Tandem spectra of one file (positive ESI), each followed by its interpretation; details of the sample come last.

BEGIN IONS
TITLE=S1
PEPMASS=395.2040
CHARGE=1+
79.0551 6 C6H7+
99.0445 6 C5H7O2+
107.0860 8 C8H11+
109.0650 7 C7H9O+
109.1017 6 C8H13+
121.1013 6 C9H13+
125.0963 15 C8H13O+
127.1118 9 C8H15O+
145.1014 7 C11H13+
163.1106 6 C9H16NaO+
191.0650 7
208.8604 6
211.1327 6 C12H19O3+
395.2041 100 precursor
END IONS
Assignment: Tentatively Megastigm-5-en-4-one 9-glucoside, CC1=C(CCC(C)OC2OC(CO)C(O)C(O)C2O)C(C)(C)CCC1=O or a related isomer (C19H32O7, [M+Na]+). Class: Fatty Acyls. Another ion of the same compound would help confirm this. RT 180 s.

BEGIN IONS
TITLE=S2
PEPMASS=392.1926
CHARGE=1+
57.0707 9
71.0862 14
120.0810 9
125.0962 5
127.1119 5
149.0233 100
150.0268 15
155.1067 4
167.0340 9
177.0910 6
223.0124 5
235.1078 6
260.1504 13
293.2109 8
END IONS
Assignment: Precursor loses C5H8O4 to 260.1504. Small ions: 149.0233 C8H5O3+, 127.1119 C8H15O+, 120.0810 C8H10N+. RT 170 s.

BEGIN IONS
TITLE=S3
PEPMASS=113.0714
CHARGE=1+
55.9352 1
68.0502 1
70.0659 100 C4H8N+ loss of HNCO
71.0298 1
71.0692 5
72.9378 26
73.0475 2
86.0606 2
90.9482 9
91.0579 4
96.0813 3
113.0713 2 precursor
END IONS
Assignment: Ion formula probably C5H9N2O+. RT 23 s.
Structure candidates for C5H8N2O [M+H]+, most likely first: 4,5-dimethyl-1,5-dihydroimidazol-2-one, CC1=NC(=O)NC1C, p=32%; 4-methyl-3,4-dihydro-1H-pyrimidin-2-one, CC1C=CNC(=O)N1, p=3%; none of these, p=65%

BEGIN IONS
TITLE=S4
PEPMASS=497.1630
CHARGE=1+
107.0495 100 C7H7O+
108.0529 12
121.0649 4 C8H9O+
133.0649 16 C9H9O+
134.0675 6
147.0805 8 C10H11O+
173.0965 5 C12H13O+
187.1117 20 C13H15O+
188.1153 5
261.8766 5
262.2485 4
281.1536 16 C19H21O2+
282.1566 6
497.1614 7 precursor
END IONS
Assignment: Ion C21H30NaO12+, likely [M+Na]+ of C21H30O12; structure open. This scan alone may not settle the call. RT 183 s.

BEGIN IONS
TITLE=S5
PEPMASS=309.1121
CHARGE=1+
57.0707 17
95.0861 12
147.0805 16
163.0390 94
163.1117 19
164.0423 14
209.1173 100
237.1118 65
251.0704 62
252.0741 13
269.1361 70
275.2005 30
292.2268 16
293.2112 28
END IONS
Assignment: Ion C19H17O4+, likely [M+H]+ of C19H16O4; structure open. RT 271 s.

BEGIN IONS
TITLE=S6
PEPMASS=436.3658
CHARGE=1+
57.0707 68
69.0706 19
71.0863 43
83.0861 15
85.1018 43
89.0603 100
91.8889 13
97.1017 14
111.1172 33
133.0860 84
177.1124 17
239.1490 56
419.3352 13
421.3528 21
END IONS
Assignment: Small ions: 133.0860 C6H13O3+, 111.1172 C8H15+, 97.1017 C7H13+, 89.0603 C4H9O2+, 85.1018 C6H13+, 83.0861 C6H11+. RT 352 s.

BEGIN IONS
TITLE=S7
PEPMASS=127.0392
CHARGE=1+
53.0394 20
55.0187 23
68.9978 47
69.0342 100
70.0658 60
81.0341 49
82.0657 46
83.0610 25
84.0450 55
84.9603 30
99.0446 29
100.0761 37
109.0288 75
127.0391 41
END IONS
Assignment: Precursor loses H2O to 109.0288, CO to 99.0446, CH2O2 to 81.0341, C2H2O3 to 53.0394. Small ions: 109.0288 C6H5O2+, 99.0446 C5H7O2+, 81.0341 C5H5O+. RT 19 s.

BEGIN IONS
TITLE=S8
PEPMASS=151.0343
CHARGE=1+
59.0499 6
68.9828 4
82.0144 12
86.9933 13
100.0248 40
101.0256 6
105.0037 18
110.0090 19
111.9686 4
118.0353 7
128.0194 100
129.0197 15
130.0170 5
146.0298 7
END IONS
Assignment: Likely magnesium adduct ion: MgC5H7N2O2+. RT 59 s.

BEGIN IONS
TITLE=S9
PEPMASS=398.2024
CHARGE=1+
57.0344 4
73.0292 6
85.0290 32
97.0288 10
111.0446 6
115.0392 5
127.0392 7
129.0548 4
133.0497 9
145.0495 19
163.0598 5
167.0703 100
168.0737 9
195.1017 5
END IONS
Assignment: Candidate ion formulas, none certain: C16H32NO10+ 0.79. If right, neutral C16H28O10, [M+NH4]+. If C16H32NO10+: main product ions: 195.1017 C11H15O3+, 167.0703 C9H11O3+, 163.0598 C6H11O5+, 145.0495 C6H9O4+, 133.0497 C5H9O4+, 127.0392 C6H7O3+, 115.0392 C5H7O3+, 111.0446 C6H7O2+, 97.0288 C5H5O2+, 85.0290 C4H5O2+, 73.0292 C3H5O2+, 57.0344 C3H5O+. RT 117 s.

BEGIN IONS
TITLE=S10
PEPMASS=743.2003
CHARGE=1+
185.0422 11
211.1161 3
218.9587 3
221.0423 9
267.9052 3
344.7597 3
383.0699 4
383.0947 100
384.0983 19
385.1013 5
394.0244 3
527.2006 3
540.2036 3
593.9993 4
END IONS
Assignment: Ion formula probably C30H40NaO20+. RT 62 s.

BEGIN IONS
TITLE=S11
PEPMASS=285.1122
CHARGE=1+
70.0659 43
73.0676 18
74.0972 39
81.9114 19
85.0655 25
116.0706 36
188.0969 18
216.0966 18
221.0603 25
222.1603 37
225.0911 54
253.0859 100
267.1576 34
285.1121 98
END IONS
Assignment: Precursor loses CH4O to 253.0859, C2H4O2 to 225.0911. Small ions: 116.0706 C5H10NO2+. RT 122 s.

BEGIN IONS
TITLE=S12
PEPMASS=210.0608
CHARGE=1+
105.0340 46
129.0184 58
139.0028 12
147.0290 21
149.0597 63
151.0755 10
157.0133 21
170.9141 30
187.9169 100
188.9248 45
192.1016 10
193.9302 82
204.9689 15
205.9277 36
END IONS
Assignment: Ion formula C6H12NO7+; adduct and structure open. Much of the strong signal is not assigned to this ion. RT 58 s.

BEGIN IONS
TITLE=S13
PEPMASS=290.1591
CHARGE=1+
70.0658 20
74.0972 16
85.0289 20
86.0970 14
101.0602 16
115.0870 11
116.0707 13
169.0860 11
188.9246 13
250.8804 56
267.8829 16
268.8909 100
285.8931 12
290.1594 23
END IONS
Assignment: Ion formula probably C13H24NO6+. This scan alone may not settle the call. Much of the strong signal is not assigned to this ion. RT 38 s.

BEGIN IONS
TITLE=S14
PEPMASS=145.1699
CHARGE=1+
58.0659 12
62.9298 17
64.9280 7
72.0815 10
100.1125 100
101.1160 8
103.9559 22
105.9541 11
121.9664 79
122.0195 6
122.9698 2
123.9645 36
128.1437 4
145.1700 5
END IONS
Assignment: Ion C8H21N2+, likely [M+H]+ of C8H20N2; structure open. Much of the strong signal is not assigned to this ion. RT 292 s.

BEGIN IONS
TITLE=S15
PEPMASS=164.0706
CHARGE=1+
69.0342 21 C4H5O+ loss of C5H5NO
85.0291 20 C4H5O2+ loss of C5H5N
108.0448 23 C6H6NO+ loss of C3H4O
112.9403 8
116.9667 7
117.0550 13
120.0809 30 C8H10N+ loss of CO2
136.0758 100 C8H10NO+ loss of CO
137.0790 10
139.9823 13
141.9791 12
146.0601 12 C9H8NO+ loss of H2O
148.0395 8 C8H6NO2+ loss of CH4
164.0706 31 precursor
END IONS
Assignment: Ion C9H10NO2+, likely [M+H]+ of C9H9NO2; structure open. RT 56 s.
Structure candidates for C9H9NO2 [M+H]+, most likely first: 5-methyl-4,5-dihydro-1H-indole-2,3-dione, CC1C=CC2=C(C1)C(=O)C(=O)N2, p=22%; 4-phenyl-1,3-oxazolidin-2-one, O=C1NC(c2ccccc2)CO1, p=8%; 3-oxo-6,7-dihydro-5H-indolizine-8-carbaldehyde, O=CC1=C2C=CC(=O)N2CCC1, p=4%; none of these, p=66%

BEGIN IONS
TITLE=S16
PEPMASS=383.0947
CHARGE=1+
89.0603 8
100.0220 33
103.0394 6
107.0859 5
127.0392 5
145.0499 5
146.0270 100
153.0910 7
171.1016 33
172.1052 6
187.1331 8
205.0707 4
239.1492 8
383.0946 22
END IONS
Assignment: Small ions: 171.1016 C9H15O3+, 127.0392 C6H7O3+, 103.0394 C4H7O3+, 89.0603 C4H9O2+. RT 115 s.

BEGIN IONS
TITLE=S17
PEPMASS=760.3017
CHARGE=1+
70.0658 10
91.8877 9
110.0715 13
167.0703 18 C9H11O3+
173.0598 61 C11H9O2+
186.1841 7
190.0625 10 C11H10O3+•
205.0859 100 C12H13O3+
206.0891 12
217.0860 30 C13H13O3+
235.0965 20 C13H15O4+
247.0975 7 C14H15O4+
265.1065 31
401.1603 8 C22H25O7+
END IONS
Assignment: Likely Eleutheroside E, COc1cc(C2OCC3C(c4cc(OC)c(OC5OC(CO)C(O)C(O)C5O)c(OC)c4)OCC23)cc(OC)c1OC1OC(CO)C(O)C(O)C1O or a close isomer (C34H46O18, [M+NH4]+). Class: Lignan glycosides. RT 158 s.
Structure candidates for C34H46O18 [M+NH4]+, most likely first: Eleutheroside E, COc1cc(C2OCC3C(c4cc(OC)c(OC5OC(CO)C(O)C(O)C5O)c(OC)c4)OCC23)cc(OC)c1OC1OC(CO)C(O)C(O)C1O, p=77%; none of these, p=23%

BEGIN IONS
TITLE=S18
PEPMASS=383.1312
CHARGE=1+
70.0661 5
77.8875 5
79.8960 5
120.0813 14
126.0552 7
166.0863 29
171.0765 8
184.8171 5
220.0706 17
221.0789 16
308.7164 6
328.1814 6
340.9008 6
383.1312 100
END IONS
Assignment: Precursor loses C6H10O5 to 221.0789. Small ions: 171.0765 C7H11N2O3+, 126.0552 C6H8NO2+, 120.0813 C8H10N+. Candidate ion formulas, none certain: C14H19N6O7+ 0.30. RT 93 s.

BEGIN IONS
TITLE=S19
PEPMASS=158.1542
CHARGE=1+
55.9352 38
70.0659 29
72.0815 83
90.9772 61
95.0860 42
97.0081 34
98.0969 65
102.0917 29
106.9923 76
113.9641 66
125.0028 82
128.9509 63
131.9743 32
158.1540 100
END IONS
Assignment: Ion formula probably C9H20NO+. Much of the strong signal is not assigned to this ion. RT 316 s.

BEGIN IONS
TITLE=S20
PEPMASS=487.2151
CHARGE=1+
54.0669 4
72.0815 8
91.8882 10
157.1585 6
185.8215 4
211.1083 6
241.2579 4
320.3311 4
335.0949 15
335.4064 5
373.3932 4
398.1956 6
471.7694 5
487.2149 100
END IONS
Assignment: Ion formula C21H36NaO11+; adduct and structure open. Another ion of the same compound would help confirm this. RT 170 s.

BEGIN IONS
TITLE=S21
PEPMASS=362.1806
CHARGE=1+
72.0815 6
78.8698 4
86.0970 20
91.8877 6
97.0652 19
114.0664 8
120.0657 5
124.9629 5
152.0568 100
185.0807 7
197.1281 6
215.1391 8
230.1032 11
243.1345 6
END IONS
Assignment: Small ions: 120.0657 C4H10NO3+, 114.0664 C4H8N3O+, 97.0652 C6H9O+, 86.0970 C5H12N+. RT 33 s.

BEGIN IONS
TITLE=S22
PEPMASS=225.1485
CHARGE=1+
71.0498 21 C4H7O+
90.9771 27
97.0652 10 C6H9O+
99.0445 100 C5H7O2+
107.0858 16 C8H11+
109.1015 20 C8H13+
111.0444 15 C6H7O2+
123.0806 11 C8H11O+
125.0963 12 C8H13O+
131.0857 10 C10H11+ loss of C3H10O3
133.1012 15 C10H13+ loss of C3H8O3
135.0805 24 C9H11O+ loss of C4H10O2
147.1167 10 C11H15+ loss of C2H6O3
149.0961 63 C10H13O+ loss of C3H8O2
END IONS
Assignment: Ion C13H21O3+, likely [M+H]+ of C13H20O3; structure open. RT 193 s.

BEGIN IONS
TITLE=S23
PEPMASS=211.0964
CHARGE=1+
105.0339 10 C7H5O+
125.0599 5 C7H9O2+ loss of C4H6O2
129.0186 7 C5H5O4+ loss of C6H10
149.0598 21 C9H9O2+ loss of C2H6O2
151.0391 5 C8H7O3+ loss of C3H8O
165.0548 6 C9H9O3+ loss of C2H6O
167.0704 100 C9H11O3+ loss of C2H4O
168.0736 14
170.9139 10
181.0856 5 C10H13O3+ loss of CH2O
187.9169 29
188.9244 12
193.9301 42
205.9273 9
END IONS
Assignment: Ion formula probably C11H15O4+. May be an in-source fragment. RT 49 s.

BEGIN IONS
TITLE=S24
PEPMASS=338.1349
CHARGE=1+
91.8883 4
96.9934 3
101.0948 3
105.8571 2
115.9770 3
150.0662 6 C7H8N3O+
157.8992 3
159.0062 3
198.2362 3
206.0925 100 C10H12N3O2+
207.0960 11
228.2413 3
321.0586 28
END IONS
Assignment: Ion formula probably C15H20N3O6+. This scan alone may not settle the call. RT 51 s.
Structure candidates for C15H19N3O6 [M+H]+, most likely first: Phe-Gly-Asp, NC(Cc1ccccc1)C(=O)NCC(=O)NC(CC(=O)O)C(=O)O, p=18%; Gly-Phe-Asp, NCC(=O)NC(Cc1ccccc1)C(=O)NC(CC(=O)O)C(=O)O, p=5%; none of these, p=77%

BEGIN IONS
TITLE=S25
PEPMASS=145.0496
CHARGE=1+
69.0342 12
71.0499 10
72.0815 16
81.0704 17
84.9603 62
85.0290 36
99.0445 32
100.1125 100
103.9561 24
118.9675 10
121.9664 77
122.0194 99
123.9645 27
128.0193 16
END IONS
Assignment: Ion formula C6H9O4+; adduct and structure open. Much of the strong signal is not assigned to this ion. RT 102 s.

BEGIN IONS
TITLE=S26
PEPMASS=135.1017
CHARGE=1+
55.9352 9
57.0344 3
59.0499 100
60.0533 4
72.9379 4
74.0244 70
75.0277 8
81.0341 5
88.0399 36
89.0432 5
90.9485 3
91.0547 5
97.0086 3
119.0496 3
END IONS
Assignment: Ion C6H15O3+, likely [M+H]+ of C6H14O3; structure open. Much of the strong signal is not assigned to this ion. RT 37 s.

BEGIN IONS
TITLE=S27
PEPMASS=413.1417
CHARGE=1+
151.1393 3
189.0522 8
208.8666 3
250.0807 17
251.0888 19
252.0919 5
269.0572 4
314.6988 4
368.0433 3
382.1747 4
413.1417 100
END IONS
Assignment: Ion formula C17H26NaO10+; adduct and structure open. This scan alone may not settle the call. RT 49 s.

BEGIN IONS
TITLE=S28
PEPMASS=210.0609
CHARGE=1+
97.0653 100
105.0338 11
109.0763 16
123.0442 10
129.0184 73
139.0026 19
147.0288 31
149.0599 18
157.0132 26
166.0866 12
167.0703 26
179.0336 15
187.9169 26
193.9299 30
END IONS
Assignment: Ion formula C6H12NO7+; adduct and structure open. RT 23 s.

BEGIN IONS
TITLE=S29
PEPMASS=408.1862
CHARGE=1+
84.0450 1
85.0290 3
97.0289 1
148.0606 1
167.0703 100 C9H11O3+
168.0736 10
181.0859 1
193.0859 6 C11H13O3+
211.0604 3
211.0965 14 C11H15O4+
212.0997 1
END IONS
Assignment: Tentatively COc1cc(CC(O)CO)cc(OC)c1OC1OC(CO)C(O)C(O)C1O or a related isomer (C17H26O10, [M+NH4]+). RT 25 s.
Structure candidates for C17H26O10 [M+NH4]+, most likely first: COc1cc(CC(O)CO)cc(OC)c1OC1OC(CO)C(O)C(O)C1O, p=53%; Todatriol glucoside, COc1cc(CC(O)COC2OC(CO)C(O)C(O)C2O)cc(O)c1OC, p=10%; COc1cc(CC(O)COC2OC(CO)C(O)C(O)C2O)cc(OC)c1O, p=6%; none of these, p=31%

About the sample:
Sample origin: Homo sapiens
Instrument: Q Exactive
Study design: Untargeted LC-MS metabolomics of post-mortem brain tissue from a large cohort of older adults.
Material: brain tissue
Title: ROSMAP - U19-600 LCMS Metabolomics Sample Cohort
